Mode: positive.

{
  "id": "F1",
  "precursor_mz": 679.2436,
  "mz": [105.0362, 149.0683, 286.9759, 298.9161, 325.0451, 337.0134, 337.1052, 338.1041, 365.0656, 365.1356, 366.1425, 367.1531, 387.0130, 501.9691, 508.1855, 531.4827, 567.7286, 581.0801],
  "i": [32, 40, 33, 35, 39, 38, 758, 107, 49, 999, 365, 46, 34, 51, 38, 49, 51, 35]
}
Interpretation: Best ion formula, uncertain: C35H35N8O5S+. A better scan would help confirm this. Retention 1.2 min.
Candidates for C35H34N8O5S [M+H]+, with the chance of each: [C-]#[N+]C(=Cc1cc2c(s1)-c1ccc(N(C)CCOC(=O)NCc3ccc(COc4nc(N)nc5nc[nH]c45)cc3)cc1C2(C)C)C(=O)OC 10%; COC(=O)C(C#N)=Cc1cc2c(s1)-c1ccc(N(C)CCOC(=O)NCc3ccc(COc4nc(N)nc5nc[nH]c45)cc3)cc1C2(C)C 4%; other 86%

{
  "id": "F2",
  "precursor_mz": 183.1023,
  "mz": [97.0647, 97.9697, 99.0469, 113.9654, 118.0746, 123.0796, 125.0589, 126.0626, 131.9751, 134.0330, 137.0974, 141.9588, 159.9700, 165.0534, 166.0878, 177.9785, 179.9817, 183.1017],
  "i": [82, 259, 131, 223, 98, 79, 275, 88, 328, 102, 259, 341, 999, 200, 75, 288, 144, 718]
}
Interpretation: The ion is C10H15O3+. A better scan would help confirm this. Much of the strong signal is not assigned to this ion. Retention 1.4 min.

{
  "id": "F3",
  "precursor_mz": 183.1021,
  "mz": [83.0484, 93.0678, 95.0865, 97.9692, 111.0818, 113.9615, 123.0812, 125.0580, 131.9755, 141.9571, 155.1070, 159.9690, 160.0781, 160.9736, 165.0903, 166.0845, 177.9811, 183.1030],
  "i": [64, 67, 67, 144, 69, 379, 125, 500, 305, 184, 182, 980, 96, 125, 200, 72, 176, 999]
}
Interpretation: Best ion formula, uncertain: C10H15O3+. Much of the strong signal is not assigned to this ion. Retention 1.5 min.

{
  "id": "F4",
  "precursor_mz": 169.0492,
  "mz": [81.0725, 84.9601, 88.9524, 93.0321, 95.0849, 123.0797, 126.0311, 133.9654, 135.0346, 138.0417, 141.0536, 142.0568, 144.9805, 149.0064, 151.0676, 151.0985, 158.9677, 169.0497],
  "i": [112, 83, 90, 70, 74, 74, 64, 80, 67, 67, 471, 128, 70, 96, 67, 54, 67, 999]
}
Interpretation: The ion is C8H9O4+. A better scan would help confirm this. Retention 1.5 min.

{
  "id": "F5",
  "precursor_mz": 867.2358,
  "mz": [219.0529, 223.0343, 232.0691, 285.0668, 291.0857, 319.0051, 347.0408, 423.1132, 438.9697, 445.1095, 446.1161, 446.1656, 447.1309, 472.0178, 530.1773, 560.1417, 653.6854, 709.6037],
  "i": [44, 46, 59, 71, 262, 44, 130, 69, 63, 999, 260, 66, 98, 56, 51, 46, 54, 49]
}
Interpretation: Best ion formula, uncertain: C40H44NaO20+. A better scan would help confirm this. Retention 1.6 min.
Peak assignments: 291.0857 C15H15O6+; 319.0051 C12H8NaO9+; 347.0408 C16H11O9+

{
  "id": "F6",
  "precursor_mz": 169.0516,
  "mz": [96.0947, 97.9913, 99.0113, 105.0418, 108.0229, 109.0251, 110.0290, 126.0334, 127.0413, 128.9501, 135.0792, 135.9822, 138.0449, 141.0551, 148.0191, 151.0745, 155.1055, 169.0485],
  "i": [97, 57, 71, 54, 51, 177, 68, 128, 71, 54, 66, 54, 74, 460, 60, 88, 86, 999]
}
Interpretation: Mass differences fit C2H2O to 127.0413. By mass alone: 141.0551 C7H9O3+. No confident formula. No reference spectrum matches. Retention 1.6 min.

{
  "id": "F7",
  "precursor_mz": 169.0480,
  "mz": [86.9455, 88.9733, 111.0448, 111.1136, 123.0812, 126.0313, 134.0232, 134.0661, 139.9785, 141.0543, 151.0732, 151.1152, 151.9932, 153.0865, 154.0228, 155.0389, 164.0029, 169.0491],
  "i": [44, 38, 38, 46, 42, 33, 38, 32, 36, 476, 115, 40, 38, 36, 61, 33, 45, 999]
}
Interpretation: No confident formula. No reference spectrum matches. Retention 1.6 min.

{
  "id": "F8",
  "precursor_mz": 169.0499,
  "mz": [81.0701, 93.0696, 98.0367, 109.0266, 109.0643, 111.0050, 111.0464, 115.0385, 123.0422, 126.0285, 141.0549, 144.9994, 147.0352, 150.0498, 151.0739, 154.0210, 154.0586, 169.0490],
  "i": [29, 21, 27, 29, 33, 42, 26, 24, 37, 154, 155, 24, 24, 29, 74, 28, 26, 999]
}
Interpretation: Ion C8H9O4+, likely [M+H]+ of C8H8O4; structure open. Retention 1.6 min.

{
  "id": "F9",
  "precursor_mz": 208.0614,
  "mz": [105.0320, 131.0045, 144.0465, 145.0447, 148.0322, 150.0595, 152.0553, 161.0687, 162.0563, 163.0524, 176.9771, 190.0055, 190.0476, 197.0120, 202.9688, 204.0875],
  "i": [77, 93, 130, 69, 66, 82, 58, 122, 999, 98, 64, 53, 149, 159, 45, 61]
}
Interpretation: The ion is C10H10NO4+. A better scan would help confirm this. Retention 1.6 min.

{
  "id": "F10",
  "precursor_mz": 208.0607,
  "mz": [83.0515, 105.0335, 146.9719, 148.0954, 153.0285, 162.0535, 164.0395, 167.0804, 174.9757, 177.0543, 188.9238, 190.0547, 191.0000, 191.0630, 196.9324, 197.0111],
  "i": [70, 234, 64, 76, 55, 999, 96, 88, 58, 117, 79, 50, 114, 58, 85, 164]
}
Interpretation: Best ion formula, uncertain: C10H10NO4+. Retention 1.7 min.

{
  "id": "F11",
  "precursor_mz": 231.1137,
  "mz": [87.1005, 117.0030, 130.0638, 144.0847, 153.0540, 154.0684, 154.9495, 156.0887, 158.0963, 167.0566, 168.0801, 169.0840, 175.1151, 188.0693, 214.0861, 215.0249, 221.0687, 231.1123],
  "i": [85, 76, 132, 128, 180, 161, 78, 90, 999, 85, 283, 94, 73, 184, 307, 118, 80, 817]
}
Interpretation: Ion C13H15N2O2+, likely [M+H]+ of C13H14N2O2; structure open. Retention 1.8 min.
Peak assignments: 158.0963 C11H12N+ (C2H3NO2 lost); 168.0801 C12H10N+ (CH5NO2 lost); 214.0861 C13H12NO2+ (NH3 lost); 231.1123 C13H15N2O2+ (precursor)
Candidates for C13H14N2O2 [M+H]+, with the chance of each: Tetrahydroharman-3-carboxylic acid, CC1NC(C(=O)O)Cc2c1[nH]c1ccccc21 43%; other 57%

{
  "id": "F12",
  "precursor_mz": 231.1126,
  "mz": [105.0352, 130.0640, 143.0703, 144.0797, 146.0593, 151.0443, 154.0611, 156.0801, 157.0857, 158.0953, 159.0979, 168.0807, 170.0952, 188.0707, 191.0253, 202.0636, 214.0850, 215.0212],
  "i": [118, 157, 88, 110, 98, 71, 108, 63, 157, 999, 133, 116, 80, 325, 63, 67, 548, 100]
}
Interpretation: Mass differences fit NH3 to 214.0850. By mass alone: 156.0801 C11H10N+. No confident formula. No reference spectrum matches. Retention 1.8 min.

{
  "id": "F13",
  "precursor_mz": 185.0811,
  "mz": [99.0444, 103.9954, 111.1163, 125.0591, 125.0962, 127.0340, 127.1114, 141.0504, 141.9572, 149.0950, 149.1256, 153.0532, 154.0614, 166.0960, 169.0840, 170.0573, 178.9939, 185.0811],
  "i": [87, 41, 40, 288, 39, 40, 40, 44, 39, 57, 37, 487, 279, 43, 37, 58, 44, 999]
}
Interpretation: The ion is C9H13O4+. Retention 1.9 min.
Peak assignments: 99.0444 C5H7O2+ (C4H6O2 lost); 125.0591 C7H9O2+ (C2H4O2 lost); 154.0614 C8H10O3+•; 170.0573 C8H10O4+•; 185.0811 C9H13O4+ (precursor)

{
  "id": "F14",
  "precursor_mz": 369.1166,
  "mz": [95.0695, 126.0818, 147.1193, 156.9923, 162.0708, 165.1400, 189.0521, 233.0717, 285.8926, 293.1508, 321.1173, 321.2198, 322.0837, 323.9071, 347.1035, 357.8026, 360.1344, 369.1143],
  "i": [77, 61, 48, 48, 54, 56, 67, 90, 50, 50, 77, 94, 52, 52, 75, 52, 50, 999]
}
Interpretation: Best ion formula, uncertain: C15H22NaO9+. Another ion of the same compound would help confirm this. Retention 1.9 min.

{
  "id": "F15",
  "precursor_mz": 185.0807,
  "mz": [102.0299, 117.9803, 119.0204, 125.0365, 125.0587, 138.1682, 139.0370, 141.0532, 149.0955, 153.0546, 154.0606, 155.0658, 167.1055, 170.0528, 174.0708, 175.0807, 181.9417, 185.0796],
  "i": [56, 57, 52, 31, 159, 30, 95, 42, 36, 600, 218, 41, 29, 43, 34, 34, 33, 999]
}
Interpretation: Likely 3,4,5-Trimethoxyphenol, COc1cc(O)cc(OC)c1OC or a close isomer (C9H12O4, [M+H]+). A better scan would help confirm this. Retention 1.9 min.
Peak assignments: 125.0587 C7H9O2+ (C2H4O2 lost); 153.0546 C8H9O3+ (CH4O lost); 185.0796 C9H13O4+ (precursor)
Candidates for C9H12O4 [M+H]+, with the chance of each: 3,4,5-Trimethoxyphenol, COc1cc(O)cc(OC)c1OC 31%; 2,4,5-trimethoxyphenol, COc1cc(OC)c(OC)cc1O 14%; 2,3,5-trimethoxyphenol, COc1cc(O)c(OC)c(OC)c1 4%; 2,4,6-Trimethoxyphenol, COc1cc(OC)c(O)c(OC)c1 4%; other 47%

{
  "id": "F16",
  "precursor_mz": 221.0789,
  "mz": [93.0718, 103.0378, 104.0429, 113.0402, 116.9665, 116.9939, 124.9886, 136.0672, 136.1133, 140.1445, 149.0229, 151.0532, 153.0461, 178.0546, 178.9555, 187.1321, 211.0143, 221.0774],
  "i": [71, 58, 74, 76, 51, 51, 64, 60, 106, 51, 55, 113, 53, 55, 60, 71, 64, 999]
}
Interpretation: Best ion formula, uncertain: C10H14NaO4+. A better scan would help confirm this. Retention 1.9 min.

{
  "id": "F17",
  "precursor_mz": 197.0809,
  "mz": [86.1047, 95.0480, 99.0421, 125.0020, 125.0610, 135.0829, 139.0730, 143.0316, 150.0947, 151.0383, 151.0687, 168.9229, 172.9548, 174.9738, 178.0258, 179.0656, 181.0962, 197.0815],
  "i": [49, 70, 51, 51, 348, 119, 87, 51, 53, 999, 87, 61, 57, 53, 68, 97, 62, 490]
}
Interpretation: Ion C10H13O4+, likely [M+H]+ of C10H12O4; structure open. Retention 1.9 min.
Peak assignments: 151.0383 C8H7O3+ (C2H6O lost); 197.0815 C10H13O4+ (precursor)

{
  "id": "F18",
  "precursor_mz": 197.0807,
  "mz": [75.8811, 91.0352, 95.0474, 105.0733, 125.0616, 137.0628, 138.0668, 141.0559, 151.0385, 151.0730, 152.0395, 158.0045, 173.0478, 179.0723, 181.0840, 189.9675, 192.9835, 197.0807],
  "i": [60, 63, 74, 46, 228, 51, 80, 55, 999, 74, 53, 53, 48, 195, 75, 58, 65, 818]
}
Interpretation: Ion C10H13O4+, likely [M+H]+ of C10H12O4; structure open. A better scan would help confirm this. Retention 2.0 min.
Peak assignments: 151.0385 C8H7O3+ (C2H6O lost); 197.0807 C10H13O4+ (precursor)
Candidates for C10H12O4 [M+H]+, with the chance of each: beta-Hydroxypropiovanillone, COc1cc(C(=O)CCO)ccc1O 11%; other 89%

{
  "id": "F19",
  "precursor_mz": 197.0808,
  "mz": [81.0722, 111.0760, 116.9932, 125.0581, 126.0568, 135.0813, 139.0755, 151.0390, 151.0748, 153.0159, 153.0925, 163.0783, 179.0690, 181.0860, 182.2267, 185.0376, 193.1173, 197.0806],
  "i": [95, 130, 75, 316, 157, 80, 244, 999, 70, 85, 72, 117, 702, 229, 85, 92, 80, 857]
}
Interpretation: Ion C10H13O4+, likely [M+H]+ of C10H12O4; structure open. Retention 2.0 min.

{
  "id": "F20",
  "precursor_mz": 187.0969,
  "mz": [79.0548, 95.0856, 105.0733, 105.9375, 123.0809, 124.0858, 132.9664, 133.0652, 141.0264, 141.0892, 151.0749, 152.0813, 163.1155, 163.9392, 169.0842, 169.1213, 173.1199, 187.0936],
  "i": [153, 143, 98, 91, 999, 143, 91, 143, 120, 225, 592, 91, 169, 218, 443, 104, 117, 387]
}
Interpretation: Ion C9H15O4+, likely [M+H]+ of C9H14O4; structure open. Retention 2.0 min.
Peak assignments: 79.0548 C6H7+; 95.0856 C7H11+ (C2H4O4 lost); 123.0809 C8H11O+ (CH2O2 + H2O lost); 133.0652 C9H9O+ (3 H2O lost); 151.0749 C9H11O2+ (2 H2O lost)
Candidates for C9H14O4 [M+H]+, with the chance of each: dihydroaspyrone, CC(O)CC1=CC(O)C(C)OC1=O 18%; other 82%

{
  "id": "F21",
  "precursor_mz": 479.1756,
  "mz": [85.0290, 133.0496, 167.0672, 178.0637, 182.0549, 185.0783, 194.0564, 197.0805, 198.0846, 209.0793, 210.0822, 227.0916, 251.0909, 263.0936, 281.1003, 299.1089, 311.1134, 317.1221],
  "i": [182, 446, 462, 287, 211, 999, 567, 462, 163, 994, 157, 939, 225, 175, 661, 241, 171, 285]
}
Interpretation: The ion is C20H31O13+. Retention 2.0 min.

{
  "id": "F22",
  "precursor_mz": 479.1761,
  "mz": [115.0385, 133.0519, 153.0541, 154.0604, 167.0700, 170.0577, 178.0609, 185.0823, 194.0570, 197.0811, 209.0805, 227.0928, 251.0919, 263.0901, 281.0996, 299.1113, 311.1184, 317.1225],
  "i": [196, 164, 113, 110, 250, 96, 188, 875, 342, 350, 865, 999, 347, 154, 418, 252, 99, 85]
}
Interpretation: The ion is C20H31O13+. Retention 2.0 min.
Peak assignments: 115.0385 C5H7O3+; 153.0541 C8H9O3+; 167.0700 C9H11O3+; 194.0570 C10H10O4+•; 197.0811 C10H13O4+; 209.0805 C11H13O4+; 251.0919 C13H15O5+; 263.0901 C14H15O5+; 299.1113 C14H19O7+; 317.1225 C14H21O8+

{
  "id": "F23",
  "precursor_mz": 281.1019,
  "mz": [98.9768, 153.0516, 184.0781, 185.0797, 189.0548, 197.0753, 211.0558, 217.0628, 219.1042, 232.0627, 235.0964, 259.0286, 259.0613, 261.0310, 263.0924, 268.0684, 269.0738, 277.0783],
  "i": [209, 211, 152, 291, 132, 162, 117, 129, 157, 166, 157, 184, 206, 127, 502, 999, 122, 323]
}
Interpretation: Best ion formula, uncertain: C14H17O6+. A better scan would help confirm this. Much of the strong signal is not assigned to this ion. Retention 2.1 min.

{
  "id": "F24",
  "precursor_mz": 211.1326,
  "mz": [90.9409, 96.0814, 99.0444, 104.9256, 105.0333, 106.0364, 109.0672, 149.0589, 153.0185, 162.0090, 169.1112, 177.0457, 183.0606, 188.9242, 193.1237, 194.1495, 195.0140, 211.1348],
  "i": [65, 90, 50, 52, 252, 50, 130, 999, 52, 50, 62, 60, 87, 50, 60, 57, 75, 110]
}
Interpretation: Ion C12H19O3+, likely [M+H]+ of C12H18O3; structure open. Retention 2.1 min.
Peak assignments: 99.0444 C5H7O2+; 105.0333 C7H5O+; 149.0589 C9H9O2+ (C3H10O lost); 211.1348 C12H19O3+ (precursor)
Candidates for C12H18O3 [M+H]+, with the chance of each: Jasmonic acid, CCC=CCC1C(=O)CCC1CC(=O)O 15%; 1-(3-ethoxy-2-methoxyphenyl)propan-2-ol, CCOc1cccc(CC(C)O)c1OC 4%; other 81%

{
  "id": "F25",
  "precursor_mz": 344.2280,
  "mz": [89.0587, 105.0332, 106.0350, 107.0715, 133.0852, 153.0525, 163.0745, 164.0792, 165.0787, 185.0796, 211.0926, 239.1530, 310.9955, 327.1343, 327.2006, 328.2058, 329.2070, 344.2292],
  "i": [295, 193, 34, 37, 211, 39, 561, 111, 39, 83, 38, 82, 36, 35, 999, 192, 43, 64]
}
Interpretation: Tentatively heptaethylene glycol, OCCOCCOCCOCCOCCOCCOCCO (C14H30O8, [M+NH4]+). A better scan would help confirm this. Retention 2.1 min.
Peak assignments: 89.0587 C4H9O2+; 105.0332 C7H5O+; 133.0852 C6H13O3+; 163.0745 C10H11O2+; 327.2006 C14H31O8+ (NH3 lost); 344.2292 C14H34NO8+ (precursor)
Candidates for C14H30O8 [M+NH4]+, with the chance of each: heptaethylene glycol, OCCOCCOCCOCCOCCOCCOCCO 52%; other 48%

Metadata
Source: Homo sapiens
Instrument: maXis
Preparation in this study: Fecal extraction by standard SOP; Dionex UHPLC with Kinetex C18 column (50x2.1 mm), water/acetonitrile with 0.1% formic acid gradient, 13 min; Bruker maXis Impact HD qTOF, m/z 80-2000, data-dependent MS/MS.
Material: feces
Dataset: Danone fermentation study
Keywords: fecal, fermentation, fermented foods
Accession: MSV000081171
